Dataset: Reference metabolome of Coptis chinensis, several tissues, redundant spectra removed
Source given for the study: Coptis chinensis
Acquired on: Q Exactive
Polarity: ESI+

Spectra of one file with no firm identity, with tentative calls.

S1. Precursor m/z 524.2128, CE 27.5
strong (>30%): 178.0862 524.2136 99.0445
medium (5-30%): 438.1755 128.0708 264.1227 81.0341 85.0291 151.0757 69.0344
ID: Ion C25H34NO11+, likely [M+H]+ of C25H33NO11; structure open. (p = 0.72).
Annotated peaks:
524.2136 = C25H34NO11+ (precursor)
438.1755 = C21H28NO9+ (loss of C4H6O2)
264.1227 = C14H18NO4+
178.0862 = C10H12NO2+
151.0757 = C9H11O2+
128.0708 = C6H10NO2+
99.0445 = C5H7O2+
85.0291 = C4H5O2+
81.0341 = C5H5O+
69.0344 = C4H5O+
Ranked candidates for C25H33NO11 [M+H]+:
C=CC1C(OC2OC(CO)C(O)C(O)C2O)OC=C(C(=O)O)C1CC1NCCc2cc(OC)c(O)cc21 (35%)
C=CC1C(OC2OC(CO)C(O)C(O)C2O)OC=C(C(=O)O)C1CC1NCCc2cc(O)c(OC)cc21 (8%)
not listed (57%)

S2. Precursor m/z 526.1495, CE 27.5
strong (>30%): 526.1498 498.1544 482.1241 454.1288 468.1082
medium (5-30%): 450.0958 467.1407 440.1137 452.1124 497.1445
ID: Tentative composition C30H24NO8+. (p = 0.83).
Annotated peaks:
526.1498 = C30H24NO8+ (precursor)
498.1544 = C29H24NO7+ (loss of CO)
482.1241 = C28H20NO7+ (loss of C2H4O)
468.1082 = C27H18NO7+ (loss of C3H6O)
454.1288 = C27H20NO6+ (loss of C3H4O2)
452.1124 = C27H18NO6+ (loss of C3H6O2)
450.0958 = C27H16NO6+ (loss of C3H8O2)
440.1137 = C26H18NO6+ (loss of C4H6O2)

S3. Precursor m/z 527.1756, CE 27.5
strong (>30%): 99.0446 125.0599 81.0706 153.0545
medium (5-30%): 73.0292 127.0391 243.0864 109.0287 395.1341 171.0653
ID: Tentative composition C24H31O13+. (p = 0.82).
Annotated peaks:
395.1341 = C19H23O9+
243.0864 = C11H15O6+
171.0653 = C8H11O4+
153.0545 = C8H9O3+
127.0391 = C6H7O3+
125.0599 = C7H9O2+
109.0287 = C6H5O2+
99.0446 = C5H7O2+
81.0706 = C6H9+
73.0292 = C3H5O2+

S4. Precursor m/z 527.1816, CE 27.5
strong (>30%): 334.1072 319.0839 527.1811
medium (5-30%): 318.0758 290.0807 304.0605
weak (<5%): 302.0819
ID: Tentative formulas, best first: C30H27N2O7+, score 0.28.

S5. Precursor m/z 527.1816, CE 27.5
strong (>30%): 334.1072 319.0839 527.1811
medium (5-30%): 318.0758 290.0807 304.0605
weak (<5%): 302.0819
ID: Tentative formulas, best first: C30H27N2O7+, score 0.28.

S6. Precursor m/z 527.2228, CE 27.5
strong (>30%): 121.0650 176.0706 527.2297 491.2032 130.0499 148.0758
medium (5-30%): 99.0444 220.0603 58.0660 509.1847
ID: Neutral losses: 2 H2O to 491.2032. Small ions: 130.0499 C5H8NO3+, 121.0650 C8H9O+, 99.0444 C5H7O2+. Tentative formulas, best first: C24H35N2O11+, score 0.39.

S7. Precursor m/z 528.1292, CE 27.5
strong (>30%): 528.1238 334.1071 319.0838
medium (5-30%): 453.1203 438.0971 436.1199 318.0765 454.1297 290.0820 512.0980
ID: Neutral losses: C2H2O3 to 454.1297. Tentative formulas, best first: C29H22NO9+, score 0.85. Under C29H22NO9+: fragment formulas: 512.0980 C28H18NO9+, 454.1297 C27H20NO6+, 438.0971 C26H16NO6+, 436.1199 C27H18NO5+, 334.1071 C20H16NO4+, 318.0765 C19H12NO4+, 290.0820 C18H12NO3+.

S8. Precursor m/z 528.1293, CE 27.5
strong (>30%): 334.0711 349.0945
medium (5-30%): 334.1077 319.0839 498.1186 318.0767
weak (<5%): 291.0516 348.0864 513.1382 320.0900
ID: Tentative formulas, best first: C29H22NO9+, score 0.62. Under C29H22NO9+: fragments: 498.1186 C28H20NO8+, 334.1077 C20H16NO4+, 334.0711 C19H12NO5+, 318.0767 C19H12NO4+.

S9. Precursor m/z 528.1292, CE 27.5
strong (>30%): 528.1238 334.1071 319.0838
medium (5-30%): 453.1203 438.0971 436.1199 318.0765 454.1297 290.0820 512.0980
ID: Neutral losses: C2H2O3 to 454.1297. Tentative formulas, best first: C29H22NO9+, score 0.85. Under C29H22NO9+: main product ions: 512.0980 C28H18NO9+, 454.1297 C27H20NO6+, 438.0971 C26H16NO6+, 436.1199 C27H18NO5+, 334.1071 C20H16NO4+, 318.0765 C19H12NO4+, 290.0820 C18H12NO3+.

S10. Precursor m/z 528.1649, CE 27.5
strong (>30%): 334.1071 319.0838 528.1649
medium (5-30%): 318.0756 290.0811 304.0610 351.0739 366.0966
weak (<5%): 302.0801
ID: Ion C30H26NO8+, likely [M+H]+ of C30H25NO8; structure open. (p = 0.90).
Annotated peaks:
528.1649 = C30H26NO8+ (precursor)
366.0966 = C20H16NO6+
334.1071 = C20H16NO4+
319.0838 = C19H13NO4+•
318.0756 = C19H12NO4+
304.0610 = C18H10NO4+
290.0811 = C18H12NO3+
Ranked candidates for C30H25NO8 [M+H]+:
COc1ccc2c(c1OC)C(=O)OC2C1c2c(ccc(O)c2OC)-c2ccc3cc4c(cc3c2N1C)OCO4 (in silico) (11%)
not listed (89%)

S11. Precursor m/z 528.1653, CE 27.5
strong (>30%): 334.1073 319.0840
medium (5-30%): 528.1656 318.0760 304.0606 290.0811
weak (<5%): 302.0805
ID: Ion C30H26NO8+, likely [M+H]+ of C30H25NO8; structure open. Class: Benzophenanthridine alkaloids. (p = 0.90).
Annotated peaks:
528.1656 = C30H26NO8+ (precursor)
334.1073 = C20H16NO4+
319.0840 = C19H13NO4+•
318.0760 = C19H12NO4+
304.0606 = C18H10NO4+
290.0811 = C18H12NO3+
Ranked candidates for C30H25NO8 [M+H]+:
COc1ccc2c(c1OC)C(=O)OC2C1c2c(ccc(O)c2OC)-c2ccc3cc4c(cc3c2N1C)OCO4 (in silico) (11%)
not listed (89%)

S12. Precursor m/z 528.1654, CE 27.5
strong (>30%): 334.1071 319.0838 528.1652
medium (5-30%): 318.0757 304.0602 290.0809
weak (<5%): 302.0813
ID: Ion C30H26NO8+, likely [M+H]+ of C30H25NO8; structure open. Class: Benzophenanthridine alkaloids. (p = 0.90).
Annotated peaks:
528.1652 = C30H26NO8+ (precursor)
334.1071 = C20H16NO4+
319.0838 = C19H13NO4+•
318.0757 = C19H12NO4+
304.0602 = C18H10NO4+
302.0813 = C19H12NO3+
290.0809 = C18H12NO3+
Ranked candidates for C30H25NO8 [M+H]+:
COc1ccc2c(c1OC)C(=O)OC2C1c2c(ccc(O)c2OC)-c2ccc3cc4c(cc3c2N1C)OCO4 (in silico) (11%)
not listed (89%)

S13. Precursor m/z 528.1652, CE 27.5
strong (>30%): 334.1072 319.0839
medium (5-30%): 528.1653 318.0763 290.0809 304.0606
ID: Ion C30H26NO8+, likely [M+H]+ of C30H25NO8; structure open. Class: Benzophenanthridine alkaloids. (p = 0.90).
Annotated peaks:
528.1653 = C30H26NO8+ (precursor)
334.1072 = C20H16NO4+
319.0839 = C19H13NO4+•
318.0763 = C19H12NO4+
304.0606 = C18H10NO4+
290.0809 = C18H12NO3+
Ranked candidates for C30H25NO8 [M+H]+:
COc1ccc2c(c1OC)C(=O)OC2C1c2c(ccc(O)c2OC)-c2ccc3cc4c(cc3c2N1C)OCO4 (in silico) (11%)
not listed (89%)

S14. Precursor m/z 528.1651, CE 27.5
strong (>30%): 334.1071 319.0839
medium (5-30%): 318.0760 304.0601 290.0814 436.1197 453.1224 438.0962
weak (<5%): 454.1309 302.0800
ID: Ion C30H26NO8+, likely [M+H]+ of C30H25NO8; structure open. (p = 0.89).
Annotated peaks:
438.0962 = C26H16NO6+ (loss of C4H10O2)
436.1197 = C27H18NO5+ (loss of C3H8O3)
334.1071 = C20H16NO4+
319.0839 = C19H13NO4+•
318.0760 = C19H12NO4+
304.0601 = C18H10NO4+
290.0814 = C18H12NO3+
Ranked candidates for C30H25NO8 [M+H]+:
COc1ccc2c(c1OC)C(=O)OC2C1c2c(ccc(O)c2OC)-c2ccc3cc4c(cc3c2N1C)OCO4 (in silico) (11%)
not listed (89%)

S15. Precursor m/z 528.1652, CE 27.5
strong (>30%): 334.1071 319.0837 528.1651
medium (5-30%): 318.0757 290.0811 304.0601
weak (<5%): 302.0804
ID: Ion C30H26NO8+, likely [M+H]+ of C30H25NO8; structure open. (p = 0.90).
Annotated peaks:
528.1651 = C30H26NO8+ (precursor)
334.1071 = C20H16NO4+
319.0837 = C19H13NO4+•
318.0757 = C19H12NO4+
304.0601 = C18H10NO4+
290.0811 = C18H12NO3+
Ranked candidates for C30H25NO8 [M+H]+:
COc1ccc2c(c1OC)C(=O)OC2C1c2c(ccc(O)c2OC)-c2ccc3cc4c(cc3c2N1C)OCO4 (in silico) (11%)
not listed (89%)

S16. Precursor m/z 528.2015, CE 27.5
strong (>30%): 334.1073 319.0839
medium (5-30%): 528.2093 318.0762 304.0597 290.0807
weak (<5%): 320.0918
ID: Ion C31H30NO7+, likely [M+H]+ of C31H29NO7; structure open. (p = 0.87).
Annotated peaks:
334.1073 = C20H16NO4+
320.0918 = C19H14NO4+
319.0839 = C19H13NO4+•
318.0762 = C19H12NO4+
304.0597 = C18H10NO4+
290.0807 = C18H12NO3+

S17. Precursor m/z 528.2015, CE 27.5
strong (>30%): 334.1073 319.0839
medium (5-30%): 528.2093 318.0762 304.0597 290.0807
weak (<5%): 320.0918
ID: Ion C31H30NO7+, likely [M+H]+ of C31H29NO7; structure open. (p = 0.87).
Annotated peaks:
334.1073 = C20H16NO4+
320.0918 = C19H14NO4+
319.0839 = C19H13NO4+•
318.0762 = C19H12NO4+
304.0597 = C18H10NO4+
290.0807 = C18H12NO3+

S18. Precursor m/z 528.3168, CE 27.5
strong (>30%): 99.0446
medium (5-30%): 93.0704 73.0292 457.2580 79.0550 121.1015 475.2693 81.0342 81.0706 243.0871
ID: Ion C27H46NO9+, likely [M+NH4]+ of C27H42O9; structure open. (p = 0.87).
Annotated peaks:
475.2693 = C27H39O7+ (loss of 2 H2O + NH3)
457.2580 = C27H37O6+ (loss of H9NO3)
243.0871 = C11H15O6+
121.1015 = C9H13+
99.0446 = C5H7O2+
93.0704 = C7H9+
81.0706 = C6H9+
81.0342 = C5H5O+
79.0550 = C6H7+
73.0292 = C3H5O2+

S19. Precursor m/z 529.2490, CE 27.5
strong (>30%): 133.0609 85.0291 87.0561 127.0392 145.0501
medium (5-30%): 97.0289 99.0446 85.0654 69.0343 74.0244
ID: Small ions: 127.0392 C6H7O3+, 99.0446 C5H7O2+, 97.0289 C5H5O2+, 85.0654 C5H9O+, 85.0291 C4H5O2+.

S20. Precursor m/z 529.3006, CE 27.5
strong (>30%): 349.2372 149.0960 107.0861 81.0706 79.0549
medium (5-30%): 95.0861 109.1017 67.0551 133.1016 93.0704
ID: Ion C27H45O10+, likely [M+H]+ of C27H44O10; structure open. (p = 0.78).
Annotated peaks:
349.2372 = C21H33O4+
149.0960 = C10H13O+
133.1016 = C10H13+
109.1017 = C8H13+
107.0861 = C8H11+
95.0861 = C7H11+
93.0704 = C7H9+
81.0706 = C6H9+
79.0549 = C6H7+
67.0551 = C5H7+

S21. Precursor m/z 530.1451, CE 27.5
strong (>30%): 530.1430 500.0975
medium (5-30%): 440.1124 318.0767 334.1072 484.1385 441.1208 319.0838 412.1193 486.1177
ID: Ion C29H24NO9+, likely [M+H]+ of C29H23NO9; structure open. (p = 0.78).
Annotated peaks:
530.1430 = C29H24NO9+ (precursor)
500.0975 = C27H18NO9+ (loss of C2H6)
486.1177 = C27H20NO8+ (loss of C2H4O)
484.1385 = C28H22NO7+ (loss of CH2O2)
441.1208 = C26H19NO6+•
440.1124 = C26H18NO6+ (loss of C3H6O3)
412.1193 = C25H18NO5+
334.1072 = C20H16NO4+
319.0838 = C19H13NO4+•
318.0767 = C19H12NO4+

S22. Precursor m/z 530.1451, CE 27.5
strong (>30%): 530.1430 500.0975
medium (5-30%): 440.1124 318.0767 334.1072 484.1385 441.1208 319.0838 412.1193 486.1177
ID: Ion C29H24NO9+, likely [M+H]+ of C29H23NO9; structure open. (p = 0.78).
Annotated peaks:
530.1430 = C29H24NO9+ (precursor)
500.0975 = C27H18NO9+ (loss of C2H6)
486.1177 = C27H20NO8+ (loss of C2H4O)
484.1385 = C28H22NO7+ (loss of CH2O2)
441.1208 = C26H19NO6+•
440.1124 = C26H18NO6+ (loss of C3H6O3)
412.1193 = C25H18NO5+
334.1072 = C20H16NO4+
319.0838 = C19H13NO4+•
318.0767 = C19H12NO4+

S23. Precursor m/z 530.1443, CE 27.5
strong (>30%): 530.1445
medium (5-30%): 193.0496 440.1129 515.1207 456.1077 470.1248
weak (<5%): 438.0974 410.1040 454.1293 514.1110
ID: Ion C29H24NO9+, likely [M+H]+ of C29H23NO9; structure open. Class: Pyrroles. (p = 0.77).
Annotated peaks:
530.1445 = C29H24NO9+ (precursor)
515.1207 = C28H21NO9+•
470.1248 = C27H20NO7+ (loss of C2H4O2)
456.1077 = C26H18NO7+ (loss of C3H6O2)
454.1293 = C27H20NO6+ (loss of C2H4O3)
440.1129 = C26H18NO6+ (loss of C3H6O3)
438.0974 = C26H16NO6+ (loss of C3H8O3)
410.1040 = C25H16NO5+
193.0496 = C10H9O4+

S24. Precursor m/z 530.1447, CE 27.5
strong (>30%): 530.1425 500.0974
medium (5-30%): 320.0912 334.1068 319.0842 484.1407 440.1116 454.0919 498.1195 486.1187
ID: Ion C29H24NO9+, likely [M+H]+ of C29H23NO9; structure open. (p = 0.77).
Annotated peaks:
530.1425 = C29H24NO9+ (precursor)
500.0974 = C27H18NO9+ (loss of C2H6)
498.1195 = C28H20NO8+ (loss of CH4O)
486.1187 = C27H20NO8+ (loss of C2H4O)
484.1407 = C28H22NO7+ (loss of CH2O2)
454.0919 = C26H16NO7+ (loss of C3H8O2)
440.1116 = C26H18NO6+ (loss of C3H6O3)
334.1068 = C20H16NO4+
320.0912 = C19H14NO4+
319.0842 = C19H13NO4+•

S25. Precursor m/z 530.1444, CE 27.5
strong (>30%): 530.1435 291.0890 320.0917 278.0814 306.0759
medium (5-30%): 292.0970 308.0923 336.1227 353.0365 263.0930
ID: Tentative formulas, best first: C21H28N3O11S+, score 0.12.

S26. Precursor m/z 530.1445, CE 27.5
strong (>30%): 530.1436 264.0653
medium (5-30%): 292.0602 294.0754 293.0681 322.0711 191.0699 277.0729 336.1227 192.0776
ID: Tentative composition C29H24NO9+. (p = 0.84).
Annotated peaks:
530.1436 = C29H24NO9+ (precursor)
336.1227 = C20H18NO4+
322.0711 = C18H12NO5+
294.0754 = C17H12NO4+
293.0681 = C17H11NO4+•
292.0602 = C17H10NO4+
277.0729 = C17H11NO3+•
264.0653 = C16H10NO3+
192.0776 = C11H12O3+•
191.0699 = C11H11O3+

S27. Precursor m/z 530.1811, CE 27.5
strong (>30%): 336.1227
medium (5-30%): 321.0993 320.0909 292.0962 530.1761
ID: [M+H]+ of C30H27NO8; best candidate, uncertain: COc1ccc2c(c1OC)C(=O)OC2C1c2c(c(-c3cc4ccccc4o3)c3c(c2OC)OCO3)CCN1C. (p = 0.50).
Annotated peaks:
530.1761 = C30H28NO8+ (precursor)
336.1227 = C20H18NO4+
321.0993 = C19H15NO4+•
320.0909 = C19H14NO4+
292.0962 = C18H14NO3+
Ranked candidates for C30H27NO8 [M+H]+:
COc1ccc2c(c1OC)C(=O)OC2C1c2c(c(-c3cc4ccccc4o3)c3c(c2OC)OCO3)CCN1C (50%)
not listed (50%)

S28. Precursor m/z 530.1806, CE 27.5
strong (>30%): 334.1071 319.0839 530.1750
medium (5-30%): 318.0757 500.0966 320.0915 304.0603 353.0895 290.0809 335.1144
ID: Tentative formulas, best first: C30H28NO8+, score 0.90; C22H32N3O10S+, score 0.09. If right, neutral C30H27NO8, [M+H]+. Under C30H28NO8+: fragment formulas: 334.1071 C20H16NO4+, 320.0915 C19H14NO4+, 318.0757 C19H12NO4+, 304.0603 C18H10NO4+, 290.0809 C18H12NO3+.

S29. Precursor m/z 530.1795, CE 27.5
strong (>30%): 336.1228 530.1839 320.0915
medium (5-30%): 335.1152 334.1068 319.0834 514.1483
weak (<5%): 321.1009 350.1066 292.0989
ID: Ion C30H28NO8+, likely [M+H]+ of C30H27NO8; structure open. (p = 0.84).
Annotated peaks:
530.1839 = C30H28NO8+ (precursor)
514.1483 = C29H24NO8+ (loss of CH4)
336.1228 = C20H18NO4+
335.1152 = C20H17NO4+•
334.1068 = C20H16NO4+
320.0915 = C19H14NO4+
Ranked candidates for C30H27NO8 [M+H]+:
COc1ccc2c(c1OC)C(=O)OC2C1c2c(c(-c3cc4ccccc4o3)c3c(c2OC)OCO3)CCN1C (50%)
not listed (50%)

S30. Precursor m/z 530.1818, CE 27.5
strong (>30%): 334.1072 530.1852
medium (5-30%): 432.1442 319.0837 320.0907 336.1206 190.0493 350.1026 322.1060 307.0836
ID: Tentative formulas, best first: C30H28NO8+, score 0.31.
